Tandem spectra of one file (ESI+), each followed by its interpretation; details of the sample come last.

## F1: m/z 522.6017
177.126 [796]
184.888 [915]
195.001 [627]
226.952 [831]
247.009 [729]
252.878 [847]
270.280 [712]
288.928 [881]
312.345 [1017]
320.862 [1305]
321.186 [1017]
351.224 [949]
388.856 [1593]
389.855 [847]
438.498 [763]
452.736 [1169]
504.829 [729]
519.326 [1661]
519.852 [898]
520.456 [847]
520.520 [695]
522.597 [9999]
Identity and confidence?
Ion formula probably C36H76N+. A better scan would help confirm this. RT 661 s.

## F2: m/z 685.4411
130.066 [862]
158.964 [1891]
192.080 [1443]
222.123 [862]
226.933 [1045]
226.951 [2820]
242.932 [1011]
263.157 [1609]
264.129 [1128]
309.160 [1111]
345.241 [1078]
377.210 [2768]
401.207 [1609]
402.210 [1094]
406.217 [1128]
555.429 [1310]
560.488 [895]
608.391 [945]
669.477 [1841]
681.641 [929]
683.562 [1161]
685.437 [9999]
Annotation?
Ion formula probably C42H63NaO4P+. Another ion of the same compound would help confirm this. RT 750 s.

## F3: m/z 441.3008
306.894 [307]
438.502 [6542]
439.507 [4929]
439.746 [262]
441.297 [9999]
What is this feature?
Ion formula probably C26H42NaO4+. A better scan would help confirm this. Much of the strong signal is not assigned to this ion. RT 647 s.

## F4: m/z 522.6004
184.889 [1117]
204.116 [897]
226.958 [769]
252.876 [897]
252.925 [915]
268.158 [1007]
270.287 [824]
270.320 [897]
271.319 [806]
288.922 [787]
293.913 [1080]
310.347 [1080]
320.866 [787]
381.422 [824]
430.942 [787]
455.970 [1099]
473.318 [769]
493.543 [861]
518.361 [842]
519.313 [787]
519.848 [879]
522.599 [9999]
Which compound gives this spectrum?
Ion formula probably C36H76N+. A better scan would help confirm this. RT 693 s.

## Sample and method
Species: Cyanobacteria
MS platform: maXis
Preparation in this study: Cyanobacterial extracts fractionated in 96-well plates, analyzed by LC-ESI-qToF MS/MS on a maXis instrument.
This injection: method: LC-ESI-qToF MS/MS, maXis
Study: Cyanobacteria
Accession: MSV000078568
